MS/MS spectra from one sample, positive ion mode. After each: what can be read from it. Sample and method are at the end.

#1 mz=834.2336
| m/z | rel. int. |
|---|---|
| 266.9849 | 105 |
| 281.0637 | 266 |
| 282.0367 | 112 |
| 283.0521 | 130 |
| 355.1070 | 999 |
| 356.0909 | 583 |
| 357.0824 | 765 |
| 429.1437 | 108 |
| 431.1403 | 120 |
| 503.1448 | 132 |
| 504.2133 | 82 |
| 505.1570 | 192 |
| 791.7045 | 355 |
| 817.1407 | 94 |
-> Reads as siloxane background ion. This scan alone may not settle the call. tR 65.2 min.

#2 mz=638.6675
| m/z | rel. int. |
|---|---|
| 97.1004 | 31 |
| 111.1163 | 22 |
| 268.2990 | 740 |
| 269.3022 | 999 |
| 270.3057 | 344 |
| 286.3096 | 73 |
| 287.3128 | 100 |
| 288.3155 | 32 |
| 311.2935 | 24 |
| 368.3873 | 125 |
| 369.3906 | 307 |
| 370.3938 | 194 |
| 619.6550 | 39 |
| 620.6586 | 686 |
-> Reads as inorganic or metal-containing ion. This scan alone may not settle the call. tR 67.2 min.

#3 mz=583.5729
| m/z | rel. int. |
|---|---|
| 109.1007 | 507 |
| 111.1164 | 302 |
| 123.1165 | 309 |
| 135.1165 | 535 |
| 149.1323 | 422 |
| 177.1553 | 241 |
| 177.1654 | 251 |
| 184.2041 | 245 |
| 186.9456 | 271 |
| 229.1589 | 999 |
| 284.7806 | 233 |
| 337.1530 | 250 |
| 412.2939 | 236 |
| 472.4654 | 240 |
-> Tentative formulas, best first: C36H75N2O3+ 0.44. Small ions: 149.1323 C11H17+, 135.1165 C10H15+, 123.1165 C9H15+, 111.1164 C8H15+, 109.1007 C8H13+. tR 65.9 min.

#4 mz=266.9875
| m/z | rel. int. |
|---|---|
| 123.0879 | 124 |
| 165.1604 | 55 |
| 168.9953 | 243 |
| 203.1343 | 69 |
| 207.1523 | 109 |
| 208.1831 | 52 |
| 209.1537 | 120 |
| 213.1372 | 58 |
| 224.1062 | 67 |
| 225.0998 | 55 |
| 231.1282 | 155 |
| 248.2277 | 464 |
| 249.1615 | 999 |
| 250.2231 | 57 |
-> Reads as inorganic or metal-containing ion. This scan alone may not settle the call. tR 66.5 min.

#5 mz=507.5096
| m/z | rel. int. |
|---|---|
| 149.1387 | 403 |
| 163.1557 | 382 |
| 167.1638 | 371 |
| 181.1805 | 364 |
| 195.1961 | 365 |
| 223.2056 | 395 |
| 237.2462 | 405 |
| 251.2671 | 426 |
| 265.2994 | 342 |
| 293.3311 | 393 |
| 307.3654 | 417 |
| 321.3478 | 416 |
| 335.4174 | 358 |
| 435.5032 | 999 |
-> Tentative composition C34H67O2+. This scan alone may not settle the call. tR 65.8 min.

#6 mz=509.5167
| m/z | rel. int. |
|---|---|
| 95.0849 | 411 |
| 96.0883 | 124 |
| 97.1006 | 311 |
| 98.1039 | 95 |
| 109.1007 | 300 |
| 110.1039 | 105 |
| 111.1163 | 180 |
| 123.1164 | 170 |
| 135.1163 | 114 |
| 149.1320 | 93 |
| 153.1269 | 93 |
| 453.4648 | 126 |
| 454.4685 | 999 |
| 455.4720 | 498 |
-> Small ions: 153.1269 C10H17O+, 149.1320 C11H17+, 135.1163 C10H15+, 123.1164 C9H15+, 111.1163 C8H15+, 109.1007 C8H13+, 97.1006 C7H13+, 95.0849 C7H11+. tR 65.9 min.

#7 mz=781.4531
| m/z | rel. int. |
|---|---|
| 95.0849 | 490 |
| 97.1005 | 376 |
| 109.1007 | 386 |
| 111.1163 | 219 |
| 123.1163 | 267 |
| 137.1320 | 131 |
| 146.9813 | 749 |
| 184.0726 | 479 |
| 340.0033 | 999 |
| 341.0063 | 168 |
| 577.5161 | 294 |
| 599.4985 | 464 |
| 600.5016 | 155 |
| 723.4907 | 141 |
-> Small ions: 137.1320 C10H17+, 123.1163 C9H15+, 111.1163 C8H15+, 109.1007 C8H13+, 97.1005 C7H13+, 95.0849 C7H11+. tR 66.0 min.

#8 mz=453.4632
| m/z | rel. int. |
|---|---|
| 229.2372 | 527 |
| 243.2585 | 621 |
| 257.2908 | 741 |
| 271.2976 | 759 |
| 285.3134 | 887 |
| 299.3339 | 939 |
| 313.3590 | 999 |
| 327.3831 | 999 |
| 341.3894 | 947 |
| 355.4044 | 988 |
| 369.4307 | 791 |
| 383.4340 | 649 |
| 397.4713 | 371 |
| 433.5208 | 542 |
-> Tentative composition C30H61O2+. Some main peaks are unassigned, so the spectrum may be mixed. tR 65.9 min.

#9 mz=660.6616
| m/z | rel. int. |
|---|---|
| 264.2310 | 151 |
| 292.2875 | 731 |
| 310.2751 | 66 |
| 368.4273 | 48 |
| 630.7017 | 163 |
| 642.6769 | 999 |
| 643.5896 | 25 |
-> Composition C44H86NO2+; not identified further. This scan alone may not settle the call. tR 67.1 min.

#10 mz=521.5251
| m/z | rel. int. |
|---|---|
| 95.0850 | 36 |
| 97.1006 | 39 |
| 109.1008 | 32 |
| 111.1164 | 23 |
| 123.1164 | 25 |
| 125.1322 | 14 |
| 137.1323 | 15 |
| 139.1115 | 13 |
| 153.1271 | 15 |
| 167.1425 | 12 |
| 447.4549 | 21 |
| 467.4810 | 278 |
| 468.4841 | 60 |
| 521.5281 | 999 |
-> Reads as inorganic or metal-containing ion. This scan alone may not settle the call. tR 66.8 min.

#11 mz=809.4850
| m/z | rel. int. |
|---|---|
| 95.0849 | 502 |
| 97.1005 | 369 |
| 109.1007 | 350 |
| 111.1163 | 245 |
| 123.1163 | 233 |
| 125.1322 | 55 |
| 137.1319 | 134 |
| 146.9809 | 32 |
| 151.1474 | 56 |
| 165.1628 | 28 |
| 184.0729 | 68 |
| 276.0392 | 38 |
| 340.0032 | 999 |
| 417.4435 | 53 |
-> Small ions: 151.1474 C11H19+, 137.1319 C10H17+, 125.1322 C9H17+, 123.1163 C9H15+, 111.1163 C8H15+, 109.1007 C8H13+, 97.1005 C7H13+, 95.0849 C7H11+. tR 67.4 min.

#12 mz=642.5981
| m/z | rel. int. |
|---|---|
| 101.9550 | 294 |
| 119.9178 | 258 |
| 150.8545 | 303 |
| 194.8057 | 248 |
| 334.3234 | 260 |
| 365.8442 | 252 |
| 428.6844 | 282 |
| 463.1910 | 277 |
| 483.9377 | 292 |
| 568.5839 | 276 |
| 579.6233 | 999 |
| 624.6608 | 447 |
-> Reads as inorganic or metal-containing ion. tR 65.4 min.

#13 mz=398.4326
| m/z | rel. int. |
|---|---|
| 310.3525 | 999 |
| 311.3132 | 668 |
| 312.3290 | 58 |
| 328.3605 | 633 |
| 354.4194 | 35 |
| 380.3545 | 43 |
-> Composition C26H56NO+; not identified further. This scan alone may not settle the call. Some main peaks are unassigned, so the spectrum may be mixed. tR 66.5 min.

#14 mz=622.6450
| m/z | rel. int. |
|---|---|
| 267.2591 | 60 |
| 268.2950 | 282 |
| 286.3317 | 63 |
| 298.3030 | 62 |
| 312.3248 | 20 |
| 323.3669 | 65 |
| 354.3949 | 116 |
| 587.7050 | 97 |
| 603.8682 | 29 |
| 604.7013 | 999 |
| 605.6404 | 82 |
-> Composition C41H84NO2+; not identified further. This scan alone may not settle the call. Some main peaks are unassigned, so the spectrum may be mixed. tR 66.5 min.

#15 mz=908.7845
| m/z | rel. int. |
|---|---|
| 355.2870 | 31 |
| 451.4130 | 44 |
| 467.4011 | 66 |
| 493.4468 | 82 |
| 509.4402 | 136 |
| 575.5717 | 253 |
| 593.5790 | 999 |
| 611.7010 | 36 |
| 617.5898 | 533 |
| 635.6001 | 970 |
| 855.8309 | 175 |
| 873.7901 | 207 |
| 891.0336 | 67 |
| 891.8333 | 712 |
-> Tentative composition C55H106NO8+. This scan alone may not settle the call. tR 65.5 min.

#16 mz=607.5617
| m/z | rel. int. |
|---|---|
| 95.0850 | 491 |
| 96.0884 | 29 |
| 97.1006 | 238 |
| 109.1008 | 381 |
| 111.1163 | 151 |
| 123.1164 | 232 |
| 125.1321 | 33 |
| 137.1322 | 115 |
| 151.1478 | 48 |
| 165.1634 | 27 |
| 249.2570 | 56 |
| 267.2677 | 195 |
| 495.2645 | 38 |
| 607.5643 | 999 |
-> Composition C39H75O4+; not identified further. Class: Glycerolipids. tR 65.3 min.
Annotated peaks: 95.0850 = C7H11+; 97.1006 = C7H13+; 109.1008 = C8H13+; 111.1163 = C8H15+; 123.1164 = C9H15+; 125.1321 = C9H17+; 137.1322 = C10H17+; 151.1478 = C11H19+; 165.1634 = C12H21+; 249.2570 = C18H33+; 267.2677 = C18H35O+; 607.5643 = C39H75O4+ (precursor)

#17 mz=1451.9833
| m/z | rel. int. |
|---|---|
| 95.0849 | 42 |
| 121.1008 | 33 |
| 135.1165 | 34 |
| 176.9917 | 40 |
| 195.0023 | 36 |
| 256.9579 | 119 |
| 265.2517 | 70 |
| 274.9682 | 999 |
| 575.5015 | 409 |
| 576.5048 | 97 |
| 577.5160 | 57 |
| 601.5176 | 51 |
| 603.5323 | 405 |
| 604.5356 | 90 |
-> Likely formula C79H146O17P2 ([M+Na]+, ion C79H146NaO17P2+). Class: Glycerophospholipids. tR 66.7 min.
Annotated peaks: 95.0849 = C7H11+; 176.9917 = C3H7NaO5P+; 256.9579 = C3H8NaO8P2+; 265.2517 = C18H33O+; 274.9682 = C3H10NaO9P2+

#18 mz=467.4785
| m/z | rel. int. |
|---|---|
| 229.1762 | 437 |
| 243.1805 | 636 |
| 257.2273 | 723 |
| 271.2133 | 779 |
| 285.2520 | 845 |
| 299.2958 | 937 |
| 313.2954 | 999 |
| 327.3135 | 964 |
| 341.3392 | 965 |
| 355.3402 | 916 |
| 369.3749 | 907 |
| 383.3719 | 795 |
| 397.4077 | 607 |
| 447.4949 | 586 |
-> Tentative composition C31H63O2+. This scan alone may not settle the call. Some main peaks are unassigned, so the spectrum may be mixed. tR 66.8 min.

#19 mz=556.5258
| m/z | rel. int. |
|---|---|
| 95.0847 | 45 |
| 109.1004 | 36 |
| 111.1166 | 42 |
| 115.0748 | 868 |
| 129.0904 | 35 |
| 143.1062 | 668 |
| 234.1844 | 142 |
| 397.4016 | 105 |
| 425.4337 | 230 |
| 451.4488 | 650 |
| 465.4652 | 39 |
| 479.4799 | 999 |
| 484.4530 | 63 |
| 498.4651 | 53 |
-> Likely formula C34H66O4 ([M+NH4]+, ion C34H70NO4+). Class: Fatty Acyls. tR 65.6 min.
Annotated peaks: 95.0847 = C7H11+; 111.1166 = C8H15+; 115.0748 = C6H11O2+; 143.1062 = C8H15O2+; 234.1844 = C15H24NO+; 397.4016 = C26H53O2+ (C8H17NO2 lost); 425.4337 = C28H57O2+ (C6H13NO2 lost); 451.4488 = C30H59O2+ (C4H11NO2 lost); 479.4799 = C32H63O2+ (C2H7NO2 lost)

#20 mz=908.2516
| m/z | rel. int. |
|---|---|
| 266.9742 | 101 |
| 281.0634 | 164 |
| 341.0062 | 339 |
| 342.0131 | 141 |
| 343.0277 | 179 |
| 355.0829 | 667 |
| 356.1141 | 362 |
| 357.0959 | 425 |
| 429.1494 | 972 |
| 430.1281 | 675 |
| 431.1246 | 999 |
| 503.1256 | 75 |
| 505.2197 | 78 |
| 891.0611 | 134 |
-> Reads as siloxane background ion. This scan alone may not settle the call. tR 66.5 min.

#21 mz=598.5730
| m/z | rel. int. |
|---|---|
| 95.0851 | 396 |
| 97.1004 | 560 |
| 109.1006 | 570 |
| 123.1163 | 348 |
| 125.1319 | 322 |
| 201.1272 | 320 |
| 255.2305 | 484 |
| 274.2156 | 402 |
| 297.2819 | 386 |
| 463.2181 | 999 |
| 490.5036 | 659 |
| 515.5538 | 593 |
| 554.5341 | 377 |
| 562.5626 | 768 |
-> Tentative composition C37H76NO4+. tR 67.2 min.

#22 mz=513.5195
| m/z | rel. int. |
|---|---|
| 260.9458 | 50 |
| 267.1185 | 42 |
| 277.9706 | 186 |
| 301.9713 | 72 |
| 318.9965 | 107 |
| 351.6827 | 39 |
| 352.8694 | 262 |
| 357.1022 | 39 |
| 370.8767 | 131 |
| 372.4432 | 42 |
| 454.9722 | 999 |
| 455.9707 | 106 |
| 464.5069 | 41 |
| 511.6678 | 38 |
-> Reads as inorganic or metal-containing ion. tR 66.0 min.

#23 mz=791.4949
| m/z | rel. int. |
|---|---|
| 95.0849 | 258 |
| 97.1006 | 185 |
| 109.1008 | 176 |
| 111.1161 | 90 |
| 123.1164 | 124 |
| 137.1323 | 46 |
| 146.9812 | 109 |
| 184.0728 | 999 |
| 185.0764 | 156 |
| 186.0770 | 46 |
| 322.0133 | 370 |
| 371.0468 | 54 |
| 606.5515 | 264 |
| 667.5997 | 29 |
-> Small ions: 123.1164 C9H15+, 111.1161 C8H15+, 109.1008 C8H13+, 97.1006 C7H13+, 95.0849 C7H11+. tR 65.4 min.

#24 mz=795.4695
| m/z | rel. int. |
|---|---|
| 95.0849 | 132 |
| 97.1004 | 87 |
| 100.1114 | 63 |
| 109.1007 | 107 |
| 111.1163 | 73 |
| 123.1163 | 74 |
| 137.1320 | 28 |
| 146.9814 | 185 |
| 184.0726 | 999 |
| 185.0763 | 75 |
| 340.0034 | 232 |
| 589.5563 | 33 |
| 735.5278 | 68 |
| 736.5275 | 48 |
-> Small ions: 123.1163 C9H15+, 111.1163 C8H15+, 109.1007 C8H13+, 100.1114 C6H14N+, 97.1004 C7H13+, 95.0849 C7H11+. tR 66.9 min.

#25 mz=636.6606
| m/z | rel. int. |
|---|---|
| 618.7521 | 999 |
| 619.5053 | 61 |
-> Tentative composition C42H86NO2+. Some main peaks are unassigned, so the spectrum may be mixed. tR 67.0 min.

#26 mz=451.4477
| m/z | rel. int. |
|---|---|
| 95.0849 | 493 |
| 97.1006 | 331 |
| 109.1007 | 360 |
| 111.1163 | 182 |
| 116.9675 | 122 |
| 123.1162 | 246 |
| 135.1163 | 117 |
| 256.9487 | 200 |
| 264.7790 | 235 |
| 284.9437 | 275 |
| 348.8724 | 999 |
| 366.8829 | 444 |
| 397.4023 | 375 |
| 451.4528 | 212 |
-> Tentative composition C30H59O2+. This scan alone may not settle the call. tR 67.1 min.

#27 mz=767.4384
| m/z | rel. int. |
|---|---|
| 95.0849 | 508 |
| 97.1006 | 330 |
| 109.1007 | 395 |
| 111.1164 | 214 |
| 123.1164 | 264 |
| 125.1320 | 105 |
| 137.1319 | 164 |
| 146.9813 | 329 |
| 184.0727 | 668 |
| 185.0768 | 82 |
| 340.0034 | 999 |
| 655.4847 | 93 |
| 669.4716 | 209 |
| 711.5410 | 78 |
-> Small ions: 137.1319 C10H17+, 125.1320 C9H17+, 123.1164 C9H15+, 111.1164 C8H15+, 109.1007 C8H13+, 97.1006 C7H13+, 95.0849 C7H11+. tR 65.3 min.

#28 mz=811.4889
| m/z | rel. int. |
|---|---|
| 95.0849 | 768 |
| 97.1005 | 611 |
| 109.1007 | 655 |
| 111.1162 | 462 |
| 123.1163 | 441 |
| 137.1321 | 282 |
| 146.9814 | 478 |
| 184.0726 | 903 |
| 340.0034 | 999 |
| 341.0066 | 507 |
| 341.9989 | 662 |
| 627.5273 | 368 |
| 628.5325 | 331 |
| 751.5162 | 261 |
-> Small ions: 137.1321 C10H17+, 123.1163 C9H15+, 111.1162 C8H15+, 109.1007 C8H13+, 97.1005 C7H13+, 95.0849 C7H11+. tR 67.4 min.

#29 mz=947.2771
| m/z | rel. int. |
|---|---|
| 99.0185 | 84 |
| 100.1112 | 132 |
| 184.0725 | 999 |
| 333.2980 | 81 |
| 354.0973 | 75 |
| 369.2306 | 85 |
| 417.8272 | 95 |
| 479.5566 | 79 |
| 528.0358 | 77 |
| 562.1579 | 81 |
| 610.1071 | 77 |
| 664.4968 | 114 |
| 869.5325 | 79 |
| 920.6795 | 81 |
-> Small ions: 100.1112 C6H14N+, 99.0185 C3H3N2O2+. tR 66.6 min.

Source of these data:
Organism: Homo sapiens
Mass spectrometer: LTQ Orbitrap Velos
Method: lipidomics, positive mode
Treatment: icMERS-CoV infection
Time: 18 hours
Material: Calu-3 2B4 cells
Project: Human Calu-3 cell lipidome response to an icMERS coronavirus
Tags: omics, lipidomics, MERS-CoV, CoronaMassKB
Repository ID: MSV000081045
